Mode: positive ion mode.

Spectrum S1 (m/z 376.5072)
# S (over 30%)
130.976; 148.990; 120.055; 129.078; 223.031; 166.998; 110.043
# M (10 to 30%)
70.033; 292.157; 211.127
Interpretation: Reads as inorganic or metal-containing ion. This scan alone may not settle the call. RT = 4.3 min

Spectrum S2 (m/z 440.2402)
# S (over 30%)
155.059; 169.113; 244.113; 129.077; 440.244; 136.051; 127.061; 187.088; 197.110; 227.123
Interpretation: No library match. Formula: undetermined. RT = 2.0 min

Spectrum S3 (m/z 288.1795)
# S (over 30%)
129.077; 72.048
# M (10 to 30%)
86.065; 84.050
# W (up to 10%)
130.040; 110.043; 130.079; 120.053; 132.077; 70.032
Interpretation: Probably not a sample metabolite as such: magnesium adduct ion, MgC13H28O5+. RT = 2.3 min

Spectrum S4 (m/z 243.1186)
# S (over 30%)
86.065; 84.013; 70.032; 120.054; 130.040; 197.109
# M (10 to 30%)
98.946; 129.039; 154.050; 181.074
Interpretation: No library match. Formula: undetermined. RT = 2.0 min

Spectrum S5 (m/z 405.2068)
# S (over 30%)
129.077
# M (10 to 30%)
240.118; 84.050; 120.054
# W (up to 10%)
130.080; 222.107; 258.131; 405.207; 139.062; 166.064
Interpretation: Probably not a sample metabolite as such: magnesium adduct ion, MgC14H34N2O8Na+. RT = 1.9 min

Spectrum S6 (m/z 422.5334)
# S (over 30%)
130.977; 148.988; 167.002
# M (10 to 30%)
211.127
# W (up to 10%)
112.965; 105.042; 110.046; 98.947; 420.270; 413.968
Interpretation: Reads as inorganic or metal-containing ion. RT = 4.4 min

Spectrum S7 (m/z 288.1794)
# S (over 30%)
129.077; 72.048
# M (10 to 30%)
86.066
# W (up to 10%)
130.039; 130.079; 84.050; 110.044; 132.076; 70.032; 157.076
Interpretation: Probably not a sample metabolite as such: magnesium adduct ion, MgC13H28O5+. RT = 2.2 min

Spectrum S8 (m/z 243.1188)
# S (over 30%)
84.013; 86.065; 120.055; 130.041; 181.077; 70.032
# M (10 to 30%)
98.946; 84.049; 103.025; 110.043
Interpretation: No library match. Formula: undetermined. RT = 2.0 min

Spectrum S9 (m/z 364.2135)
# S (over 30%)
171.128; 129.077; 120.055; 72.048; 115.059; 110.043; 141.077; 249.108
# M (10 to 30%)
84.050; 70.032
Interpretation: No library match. Formula: undetermined. By mass alone: 141.077 C5H9N4O+. RT = 2.0 min

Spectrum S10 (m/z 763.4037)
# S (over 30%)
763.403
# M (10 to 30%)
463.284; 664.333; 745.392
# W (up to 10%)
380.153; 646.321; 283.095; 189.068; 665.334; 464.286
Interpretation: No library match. Formula: undetermined. Losses from the precursor: H2O to 745.392. RT = 4.0 min

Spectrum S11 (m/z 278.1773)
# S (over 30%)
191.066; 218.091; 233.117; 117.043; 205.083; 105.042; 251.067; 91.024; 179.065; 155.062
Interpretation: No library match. Formula: undetermined. RT = 3.8 min

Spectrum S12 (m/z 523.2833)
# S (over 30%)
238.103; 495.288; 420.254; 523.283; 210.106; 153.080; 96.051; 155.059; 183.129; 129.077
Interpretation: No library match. Formula: undetermined. Losses from the precursor: CO to 495.288. RT = 2.3 min

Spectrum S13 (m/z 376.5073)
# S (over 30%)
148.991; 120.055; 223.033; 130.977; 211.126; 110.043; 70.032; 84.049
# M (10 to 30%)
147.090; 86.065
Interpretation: Reads as inorganic or metal-containing ion. This scan alone may not settle the call. RT = 4.2 min

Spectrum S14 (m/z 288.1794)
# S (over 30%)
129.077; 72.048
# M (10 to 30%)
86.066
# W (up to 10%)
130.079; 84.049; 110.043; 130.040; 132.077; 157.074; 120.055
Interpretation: Probably not a sample metabolite as such: magnesium adduct ion, MgC13H28O5+. RT = 2.2 min

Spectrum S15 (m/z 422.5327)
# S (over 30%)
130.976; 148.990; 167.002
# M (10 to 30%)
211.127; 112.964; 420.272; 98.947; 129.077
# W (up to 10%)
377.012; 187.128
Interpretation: Reads as inorganic or metal-containing ion. RT = 4.4 min

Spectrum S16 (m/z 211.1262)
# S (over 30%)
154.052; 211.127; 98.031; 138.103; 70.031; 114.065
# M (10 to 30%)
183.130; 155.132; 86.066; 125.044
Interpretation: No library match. Formula: undetermined. Losses from the precursor: CO to 183.130. RT = 3.9 min

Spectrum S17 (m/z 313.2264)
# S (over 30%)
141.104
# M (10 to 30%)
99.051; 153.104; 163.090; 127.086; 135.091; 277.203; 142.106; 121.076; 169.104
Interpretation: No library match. Formula: undetermined. By mass alone: 127.086 C6H11N2O+, 121.076 C7H9N2+. RT = 4.1 min

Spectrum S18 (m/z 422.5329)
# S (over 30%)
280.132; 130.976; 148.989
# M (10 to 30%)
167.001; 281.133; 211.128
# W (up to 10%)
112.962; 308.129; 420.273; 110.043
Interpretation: Reads as inorganic or metal-containing ion. This scan alone may not settle the call. RT = 4.5 min

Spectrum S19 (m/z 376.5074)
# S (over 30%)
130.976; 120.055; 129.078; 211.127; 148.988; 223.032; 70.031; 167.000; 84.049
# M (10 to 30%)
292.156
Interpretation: Reads as inorganic or metal-containing ion. This scan alone may not settle the call. RT = 4.3 min

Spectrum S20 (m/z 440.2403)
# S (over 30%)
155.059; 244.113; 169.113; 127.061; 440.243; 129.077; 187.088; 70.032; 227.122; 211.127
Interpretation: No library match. Formula: undetermined. RT = 2.1 min

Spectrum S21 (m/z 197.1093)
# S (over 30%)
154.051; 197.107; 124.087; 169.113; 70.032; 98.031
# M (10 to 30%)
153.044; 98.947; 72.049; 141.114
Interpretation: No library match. Formula: undetermined. Losses from the precursor: CO to 169.113. RT = 4.0 min

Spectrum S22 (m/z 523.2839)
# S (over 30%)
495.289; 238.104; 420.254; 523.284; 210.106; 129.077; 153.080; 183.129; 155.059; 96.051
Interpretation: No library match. Formula: undetermined. Losses from the precursor: CO to 495.289. RT = 2.2 min

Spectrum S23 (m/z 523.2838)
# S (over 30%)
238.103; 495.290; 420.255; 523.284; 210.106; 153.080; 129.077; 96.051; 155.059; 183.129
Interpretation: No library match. Formula: undetermined. RT = 2.3 min

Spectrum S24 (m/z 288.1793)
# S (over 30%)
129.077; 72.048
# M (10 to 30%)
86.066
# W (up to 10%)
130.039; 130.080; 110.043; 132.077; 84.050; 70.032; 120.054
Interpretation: Probably not a sample metabolite as such: magnesium adduct ion, MgC13H28O5+. RT = 2.2 min

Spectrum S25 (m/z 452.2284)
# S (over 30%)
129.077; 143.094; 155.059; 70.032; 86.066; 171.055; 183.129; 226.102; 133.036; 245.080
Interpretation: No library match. Formula: undetermined. RT = 2.5 min

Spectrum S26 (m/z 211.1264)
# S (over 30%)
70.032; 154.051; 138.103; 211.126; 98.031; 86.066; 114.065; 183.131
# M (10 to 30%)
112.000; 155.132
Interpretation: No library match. Formula: undetermined. Losses from the precursor: CO to 183.131. RT = 4.0 min

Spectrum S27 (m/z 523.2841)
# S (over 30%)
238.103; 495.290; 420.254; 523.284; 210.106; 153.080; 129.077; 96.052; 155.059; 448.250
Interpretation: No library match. Formula: undetermined. Losses from the precursor: C2H5NO2 to 448.250. RT = 2.2 min

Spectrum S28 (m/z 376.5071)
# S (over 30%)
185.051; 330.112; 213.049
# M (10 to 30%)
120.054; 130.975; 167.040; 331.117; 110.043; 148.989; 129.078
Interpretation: Reads as inorganic or metal-containing ion. This scan alone may not settle the call. RT = 4.1 min

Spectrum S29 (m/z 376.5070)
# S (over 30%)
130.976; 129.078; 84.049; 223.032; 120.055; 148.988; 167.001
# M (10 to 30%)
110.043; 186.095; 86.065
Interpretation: Reads as inorganic or metal-containing ion. This scan alone may not settle the call. RT = 4.3 min

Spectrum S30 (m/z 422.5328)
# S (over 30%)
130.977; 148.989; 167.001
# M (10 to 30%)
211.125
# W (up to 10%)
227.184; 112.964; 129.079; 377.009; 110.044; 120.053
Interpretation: Reads as inorganic or metal-containing ion. RT = 4.4 min

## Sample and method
Study organism: Skin microbe isolates
Acquired on: impact HD
Preparation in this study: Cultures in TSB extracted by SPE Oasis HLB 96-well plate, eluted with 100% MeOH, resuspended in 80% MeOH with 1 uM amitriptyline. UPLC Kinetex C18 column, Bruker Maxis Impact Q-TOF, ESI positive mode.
Material: culture extract of skin isolate
Extract: SPE HLB, 100% MeOH elution
Setting: human skin isolate
Medium: TSB
Dataset: Human Skin Microbiome Isolates
Repository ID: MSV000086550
